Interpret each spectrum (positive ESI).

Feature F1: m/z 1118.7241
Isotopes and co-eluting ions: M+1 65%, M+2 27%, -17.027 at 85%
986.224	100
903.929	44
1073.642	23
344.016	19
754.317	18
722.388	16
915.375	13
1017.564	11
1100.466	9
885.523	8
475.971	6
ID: Ion formula probably C60H96N9O11+. This ion alone may not settle the call. Some main peaks are unassigned, so the spectrum may be mixed. Eluted at 841 s. Energy setting: 35.

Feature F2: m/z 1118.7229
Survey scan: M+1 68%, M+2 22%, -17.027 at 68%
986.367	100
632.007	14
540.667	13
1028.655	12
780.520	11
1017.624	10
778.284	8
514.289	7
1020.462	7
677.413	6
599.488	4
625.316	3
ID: Ion formula probably C60H96N9O11+. This ion alone may not settle the call. Some main peaks are unassigned, so the spectrum may be mixed. Eluted at 843 s. Energy setting: 35.

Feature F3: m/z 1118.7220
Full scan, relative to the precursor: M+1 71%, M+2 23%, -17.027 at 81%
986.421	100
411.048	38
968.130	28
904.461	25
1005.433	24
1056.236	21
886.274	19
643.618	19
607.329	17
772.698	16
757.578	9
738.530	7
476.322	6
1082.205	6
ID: Ion formula probably C60H96N9O11+. This ion alone may not settle the call. Some main peaks are unassigned, so the spectrum may be mixed. Eluted at 845 s. Energy setting: 35.

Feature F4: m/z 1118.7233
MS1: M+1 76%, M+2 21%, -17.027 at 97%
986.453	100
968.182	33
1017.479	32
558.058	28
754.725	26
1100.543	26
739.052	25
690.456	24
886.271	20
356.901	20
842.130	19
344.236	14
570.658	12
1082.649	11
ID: Ion formula probably C60H96N9O11+. This ion alone may not settle the call. Some main peaks are unassigned, so the spectrum may be mixed. Eluted at 847 s. Energy setting: 35.

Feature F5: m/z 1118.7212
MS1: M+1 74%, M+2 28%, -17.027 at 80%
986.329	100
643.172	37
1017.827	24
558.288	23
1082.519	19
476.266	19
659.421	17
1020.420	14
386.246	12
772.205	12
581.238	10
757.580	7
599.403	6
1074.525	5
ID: Ion formula probably C60H96N9O11+. This ion alone may not settle the call. Some main peaks are unassigned, so the spectrum may be mixed. Eluted at 849 s. Energy setting: 35.

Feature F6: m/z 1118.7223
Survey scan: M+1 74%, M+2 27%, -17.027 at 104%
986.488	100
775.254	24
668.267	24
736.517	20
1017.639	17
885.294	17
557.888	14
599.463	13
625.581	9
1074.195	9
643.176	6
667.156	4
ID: Ion formula probably C60H96N9O11+. This scan alone may not settle the call. Some main peaks are unassigned, so the spectrum may be mixed. Eluted at 854 s. Energy setting: 35.

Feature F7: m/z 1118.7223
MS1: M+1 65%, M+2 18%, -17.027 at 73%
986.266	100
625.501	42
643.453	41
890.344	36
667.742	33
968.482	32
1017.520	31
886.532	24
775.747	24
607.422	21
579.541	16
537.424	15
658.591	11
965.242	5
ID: Ion formula probably C60H96N9O11+. This scan alone may not settle the call. Some main peaks are unassigned, so the spectrum may be mixed. Eluted at 856 s. Energy setting: 35.

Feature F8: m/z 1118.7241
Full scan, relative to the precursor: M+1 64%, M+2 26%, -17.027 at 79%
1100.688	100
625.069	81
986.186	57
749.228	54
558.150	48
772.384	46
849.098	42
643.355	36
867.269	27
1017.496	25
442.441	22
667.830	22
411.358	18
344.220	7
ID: Ion formula probably C60H96N9O11+. This scan alone may not settle the call. Some main peaks are unassigned, so the spectrum may be mixed. Eluted at 858 s. Energy setting: 35.

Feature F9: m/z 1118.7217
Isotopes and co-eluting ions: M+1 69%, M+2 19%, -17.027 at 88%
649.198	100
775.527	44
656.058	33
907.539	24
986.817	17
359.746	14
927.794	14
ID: Likely Aureobasidin A, CCC(C)C1NC(=O)C2CCCN2C(=O)C(Cc2ccccc2)N(C)C(=O)C(Cc2ccccc2)NC(=O)C(C(C)C)N(C)C(=O)C(C(C)CC)OC(=O)C(C(C)(C)O)N(C)C(=O)C(CC(C)C)NC(=O)C(C(C)C)N(C)C1=O or a close isomer (C60H92N8O11, [M+NH4]+). This scan alone may not settle the call. Confidence 0.74. Eluted at 864 s. Energy setting: 35.
Chance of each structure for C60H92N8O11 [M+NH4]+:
- Aureobasidin A, CCC(C)C1NC(=O)C2CCCN2C(=O)C(Cc2ccccc2)N(C)C(=O)C(Cc2ccccc2)NC(=O)C(C(C)C)N(C)C(=O)C(C(C)CC)OC(=O)C(C(C)(C)O)N(C)C(=O)C(CC(C)C)NC(=O)C(C(C)C)N(C)C1=O: 0.74
- something else: 0.26
Peak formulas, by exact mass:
- 907.539 = C50H75N4O11+

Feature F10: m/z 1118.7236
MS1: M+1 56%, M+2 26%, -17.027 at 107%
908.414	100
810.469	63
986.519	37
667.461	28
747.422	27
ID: Ion formula probably C60H96N9O11+. This scan alone may not settle the call. Some main peaks are unassigned, so the spectrum may be mixed. Eluted at 869 s. Energy setting: 35.

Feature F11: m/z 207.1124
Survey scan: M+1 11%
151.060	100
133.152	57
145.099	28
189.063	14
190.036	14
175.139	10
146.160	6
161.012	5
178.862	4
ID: Ion formula probably C11H15N2O2+. This ion alone may not settle the call. Some main peaks are unassigned, so the spectrum may be mixed. Eluted at 872 s. Energy setting: 35.

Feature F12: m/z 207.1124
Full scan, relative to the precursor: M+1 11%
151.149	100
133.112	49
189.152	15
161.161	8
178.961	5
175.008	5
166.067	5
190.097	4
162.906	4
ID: Ion formula probably C11H15N2O2+. This ion alone may not settle the call. Some main peaks are unassigned, so the spectrum may be mixed. Eluted at 874 s. Energy setting: 35.

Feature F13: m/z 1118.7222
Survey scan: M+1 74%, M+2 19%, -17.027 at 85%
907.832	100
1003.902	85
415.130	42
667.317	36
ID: Ion formula probably C60H96N9O11+. This scan alone may not settle the call. Some main peaks are unassigned, so the spectrum may be mixed. Eluted at 875 s. Energy setting: 35.

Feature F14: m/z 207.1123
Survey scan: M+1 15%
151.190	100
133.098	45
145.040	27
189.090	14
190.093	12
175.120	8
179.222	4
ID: Ion formula probably C11H15N2O2+. This ion alone may not settle the call. Some main peaks are unassigned, so the spectrum may be mixed. Eluted at 878 s. Energy setting: 35.

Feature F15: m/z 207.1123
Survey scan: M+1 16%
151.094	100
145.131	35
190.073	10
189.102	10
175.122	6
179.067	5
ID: Ion formula probably C11H15N2O2+. This ion alone may not settle the call. Some main peaks are unassigned, so the spectrum may be mixed. Eluted at 881 s. Energy setting: 35.

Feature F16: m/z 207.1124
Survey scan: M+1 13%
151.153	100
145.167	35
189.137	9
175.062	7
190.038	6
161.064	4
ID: Ion formula probably C11H15N2O2+. This ion alone may not settle the call. Some main peaks are unassigned, so the spectrum may be mixed. Eluted at 882 s. Energy setting: 35.

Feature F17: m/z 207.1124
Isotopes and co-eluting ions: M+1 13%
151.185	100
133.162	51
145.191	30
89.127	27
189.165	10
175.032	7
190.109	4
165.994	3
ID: Ion formula probably C11H15N2O2+. This ion alone may not settle the call. Some main peaks are unassigned, so the spectrum may be mixed. Eluted at 884 s. Energy setting: 35.

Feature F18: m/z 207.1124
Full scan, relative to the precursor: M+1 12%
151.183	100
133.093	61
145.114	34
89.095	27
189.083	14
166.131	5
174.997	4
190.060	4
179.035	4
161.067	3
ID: Ion formula probably C11H15N2O2+. This ion alone may not settle the call. Some main peaks are unassigned, so the spectrum may be mixed. Eluted at 886 s. Energy setting: 35.

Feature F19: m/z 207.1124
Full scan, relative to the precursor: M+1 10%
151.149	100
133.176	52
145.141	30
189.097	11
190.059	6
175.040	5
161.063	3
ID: Ion formula probably C11H15N2O2+. This ion alone may not settle the call. Some main peaks are unassigned, so the spectrum may be mixed. Eluted at 888 s. Energy setting: 35.

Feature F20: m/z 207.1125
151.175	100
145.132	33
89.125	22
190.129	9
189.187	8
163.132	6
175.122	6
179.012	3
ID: Ion formula probably C11H15N2O2+. This ion alone may not settle the call. Some main peaks are unassigned, so the spectrum may be mixed. Eluted at 890 s. Energy setting: 35.

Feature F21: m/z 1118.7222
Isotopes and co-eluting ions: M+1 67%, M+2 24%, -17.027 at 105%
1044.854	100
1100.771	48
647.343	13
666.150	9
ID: Ion formula probably C60H96N9O11+. This ion alone may not settle the call. Some main peaks are unassigned, so the spectrum may be mixed. Eluted at 900 s. Energy setting: 35.

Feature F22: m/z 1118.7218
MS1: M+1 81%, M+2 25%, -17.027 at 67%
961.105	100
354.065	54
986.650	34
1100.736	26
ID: Ion formula probably C60H96N9O11+. This ion alone may not settle the call. Some main peaks are unassigned, so the spectrum may be mixed. Eluted at 905 s. Energy setting: 35.

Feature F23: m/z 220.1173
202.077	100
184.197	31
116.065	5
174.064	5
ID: Composition C9H18NO5+; not identified further. This scan alone may not settle the call. Some main peaks are unassigned, so the spectrum may be mixed. Eluted at 906 s. Energy setting: 35.

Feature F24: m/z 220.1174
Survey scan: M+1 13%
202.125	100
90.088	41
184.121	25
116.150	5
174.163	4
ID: Composition C9H18NO5+; not identified further. This scan alone may not settle the call. Some main peaks are unassigned, so the spectrum may be mixed. Eluted at 909 s. Energy setting: 35.

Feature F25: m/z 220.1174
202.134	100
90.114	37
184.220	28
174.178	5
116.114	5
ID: Composition C9H18NO5+; not identified further. This scan alone may not settle the call. Some main peaks are unassigned, so the spectrum may be mixed. Eluted at 912 s. Energy setting: 35.

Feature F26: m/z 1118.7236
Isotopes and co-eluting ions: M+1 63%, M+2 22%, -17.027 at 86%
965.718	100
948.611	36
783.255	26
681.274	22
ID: Ion formula probably C60H96N9O11+. This ion alone may not settle the call. Confidence 0.77. Eluted at 918 s. Energy setting: 35.
Peak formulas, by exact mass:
- 681.274 = C34H41N4O11+

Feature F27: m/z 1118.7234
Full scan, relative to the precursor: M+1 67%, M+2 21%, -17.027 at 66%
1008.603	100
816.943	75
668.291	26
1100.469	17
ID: Ion formula probably C60H96N9O11+. This ion alone may not settle the call. Confidence 0.71. Eluted at 933 s. Energy setting: 35.
Peak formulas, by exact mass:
- 1008.603 = C52H82N9O11+ (C8H14 lost)
- 668.291 = C33H42N5O10+

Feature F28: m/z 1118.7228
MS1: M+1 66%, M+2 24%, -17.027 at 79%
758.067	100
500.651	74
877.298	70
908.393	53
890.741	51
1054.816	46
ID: Ion formula probably C60H96N9O11+. This ion alone may not settle the call. Some main peaks are unassigned, so the spectrum may be mixed. Eluted at 936 s. Energy setting: 35.

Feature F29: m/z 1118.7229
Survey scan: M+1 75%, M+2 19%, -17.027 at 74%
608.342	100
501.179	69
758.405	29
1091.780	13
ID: Ion formula probably C60H96N9O11+. This ion alone may not settle the call. Some main peaks are unassigned, so the spectrum may be mixed. Eluted at 940 s. Energy setting: 35.

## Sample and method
Organism listed for the study: Brassica oleracea var. capitata
Acquired on: LTQ-FT (Thermo Fisher Scientific)
Run details: tissue: leaf; cultivar: YR Tenkuu; organism: Brassica oleracea var. capitata
Title: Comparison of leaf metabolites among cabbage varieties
